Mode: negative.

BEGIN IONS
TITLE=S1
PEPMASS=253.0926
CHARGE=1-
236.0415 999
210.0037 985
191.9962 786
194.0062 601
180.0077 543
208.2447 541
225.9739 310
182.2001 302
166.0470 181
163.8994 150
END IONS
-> Best ion formula, uncertain: C9H17O8-. Much of the strong signal is not assigned to this ion. RT = 24.6 min Energy setting: 35.

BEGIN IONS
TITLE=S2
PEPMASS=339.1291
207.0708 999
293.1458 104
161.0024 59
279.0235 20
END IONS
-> The ion is C13H23O10-. A better scan would help confirm this. RT = 24.0 min Energy setting: 35.

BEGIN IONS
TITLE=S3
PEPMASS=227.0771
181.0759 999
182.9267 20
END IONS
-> Best ion formula, uncertain: C7H15O8-. Much of the strong signal is not assigned to this ion. RT = 23.9 min Energy setting: 35.

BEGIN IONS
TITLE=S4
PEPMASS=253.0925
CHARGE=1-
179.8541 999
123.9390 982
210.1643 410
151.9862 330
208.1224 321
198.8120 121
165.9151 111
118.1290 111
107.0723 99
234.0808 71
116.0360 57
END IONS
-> Best ion formula, uncertain: C9H17O8-. Much of the strong signal is not assigned to this ion. RT = 24.0 min Energy setting: 35.

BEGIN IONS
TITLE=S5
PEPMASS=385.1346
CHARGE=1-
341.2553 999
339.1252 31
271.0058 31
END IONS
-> Best ion formula, uncertain: C14H25O12-. Much of the strong signal is not assigned to this ion. RT = 24.0 min Energy setting: 35.

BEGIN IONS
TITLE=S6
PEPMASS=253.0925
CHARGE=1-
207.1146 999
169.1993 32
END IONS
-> Best ion formula, uncertain: C9H17O8-. Much of the strong signal is not assigned to this ion. RT = 24.3 min Energy setting: 35.

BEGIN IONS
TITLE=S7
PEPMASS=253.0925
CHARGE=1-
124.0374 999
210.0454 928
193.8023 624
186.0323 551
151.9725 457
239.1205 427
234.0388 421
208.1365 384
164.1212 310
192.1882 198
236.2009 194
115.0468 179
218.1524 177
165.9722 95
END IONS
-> Best ion formula, uncertain: C9H17O8-. Much of the strong signal is not assigned to this ion. RT = 24.0 min Energy setting: 35.

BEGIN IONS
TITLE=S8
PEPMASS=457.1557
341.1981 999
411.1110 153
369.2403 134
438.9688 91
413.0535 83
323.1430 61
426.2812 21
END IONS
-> Ranked ion formulas (unconfirmed): C22H25N4O5S- 0.08. RT = 23.9 min Energy setting: 35.

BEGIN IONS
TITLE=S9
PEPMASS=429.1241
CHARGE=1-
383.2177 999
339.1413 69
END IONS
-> Best ion formula, uncertain: C15H25O14-. A better scan would help confirm this. Much of the strong signal is not assigned to this ion. RT = 23.5 min Energy setting: 35.

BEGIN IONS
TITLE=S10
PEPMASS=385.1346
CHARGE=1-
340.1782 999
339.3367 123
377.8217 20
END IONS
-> Best ion formula, uncertain: C14H25O12-. Another ion of the same compound would help confirm this. Much of the strong signal is not assigned to this ion. RT = 24.2 min Energy setting: 35.

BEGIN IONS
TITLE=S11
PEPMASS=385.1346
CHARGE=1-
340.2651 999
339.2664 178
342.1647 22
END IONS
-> Best ion formula, uncertain: C14H25O12-. Another ion of the same compound would help confirm this. Much of the strong signal is not assigned to this ion. RT = 24.3 min Energy setting: 35.

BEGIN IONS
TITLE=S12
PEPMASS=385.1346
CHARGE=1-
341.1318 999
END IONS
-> Best ion formula, uncertain: C14H25O12-. Another ion of the same compound would help confirm this. Much of the strong signal is not assigned to this ion. RT = 24.6 min Energy setting: 35.

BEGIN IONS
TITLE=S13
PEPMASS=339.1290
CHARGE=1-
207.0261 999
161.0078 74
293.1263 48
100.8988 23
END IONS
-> The ion is C13H23O10-. A better scan would help confirm this. Much of the strong signal is not assigned to this ion. RT = 24.6 min Energy setting: 35.

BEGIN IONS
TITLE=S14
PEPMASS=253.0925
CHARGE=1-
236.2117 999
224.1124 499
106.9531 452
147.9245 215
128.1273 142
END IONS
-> Best ion formula, uncertain: C9H17O8-. A better scan would help confirm this. Much of the strong signal is not assigned to this ion. RT = 23.4 min Energy setting: 35.

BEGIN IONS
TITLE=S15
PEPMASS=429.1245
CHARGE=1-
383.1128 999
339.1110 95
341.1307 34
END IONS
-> Best ion formula, uncertain: C15H25O14-. A better scan would help confirm this. RT = 23.6 min Energy setting: 35.

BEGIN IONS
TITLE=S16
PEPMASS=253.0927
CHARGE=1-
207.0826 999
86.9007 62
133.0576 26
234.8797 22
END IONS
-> Best ion formula, uncertain: C9H17O8-. Much of the strong signal is not assigned to this ion. RT = 23.7 min Energy setting: 35.

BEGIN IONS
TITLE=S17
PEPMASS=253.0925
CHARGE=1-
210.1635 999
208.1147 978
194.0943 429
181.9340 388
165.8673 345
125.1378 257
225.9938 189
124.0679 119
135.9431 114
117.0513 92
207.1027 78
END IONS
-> Best ion formula, uncertain: C9H17O8-. Much of the strong signal is not assigned to this ion. RT = 23.5 min Energy setting: 35.

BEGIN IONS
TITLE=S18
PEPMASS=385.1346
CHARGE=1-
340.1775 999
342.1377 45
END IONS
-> Best ion formula, uncertain: C14H25O12-. Another ion of the same compound would help confirm this. Much of the strong signal is not assigned to this ion. RT = 24.3 min Energy setting: 35.

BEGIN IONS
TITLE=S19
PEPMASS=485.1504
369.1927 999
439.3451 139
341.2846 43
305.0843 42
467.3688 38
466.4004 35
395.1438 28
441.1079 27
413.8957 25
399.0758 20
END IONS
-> Ranked ion formulas (unconfirmed): C23H25N4O6S- 0.08. RT = 23.9 min Energy setting: 35.

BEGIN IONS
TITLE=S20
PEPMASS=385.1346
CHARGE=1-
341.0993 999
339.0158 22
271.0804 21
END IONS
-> Best ion formula, uncertain: C14H25O12-. Another ion of the same compound would help confirm this. Much of the strong signal is not assigned to this ion. RT = 24.0 min Energy setting: 35.

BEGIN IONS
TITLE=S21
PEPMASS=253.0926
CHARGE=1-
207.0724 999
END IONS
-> The ion is C9H17O8-. A better scan would help confirm this. Much of the strong signal is not assigned to this ion. RT = 23.7 min Energy setting: 35.

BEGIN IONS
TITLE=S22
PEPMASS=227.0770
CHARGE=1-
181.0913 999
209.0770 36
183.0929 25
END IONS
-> Best ion formula, uncertain: C7H15O8-. Another ion of the same compound would help confirm this. Much of the strong signal is not assigned to this ion. RT = 24.5 min Energy setting: 35.

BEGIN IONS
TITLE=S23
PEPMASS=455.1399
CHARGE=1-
341.1082 999 C12H21O11- loss of C5H6O3
439.2137 64
411.1423 53
339.2595 30
413.4847 28
END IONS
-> Best ion formula, uncertain: C17H27O14-. Confidence 0.62. RT = 24.1 min Energy setting: 35.

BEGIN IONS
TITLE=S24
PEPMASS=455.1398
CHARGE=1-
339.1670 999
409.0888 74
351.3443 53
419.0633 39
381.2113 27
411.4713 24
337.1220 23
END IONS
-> Ranked ion formulas (unconfirmed): C25H22F3N2OS- 0.43. RT = 24.1 min Energy setting: 35.

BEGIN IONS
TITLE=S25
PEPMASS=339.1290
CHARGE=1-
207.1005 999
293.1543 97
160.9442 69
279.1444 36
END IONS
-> The ion is C13H23O10-. A better scan would help confirm this. Much of the strong signal is not assigned to this ion. RT = 24.0 min Energy setting: 35.

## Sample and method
Listed for the study as a whole: Petroselinum crispum, blank sample
Acquired on: LTQ-FT (Thermo Fisher Scientific)
Sample metadata: cultivar: Paramount; tissue: shoot; treatment: cultivation shelf grown
Title: LC-MS analysis of parsley
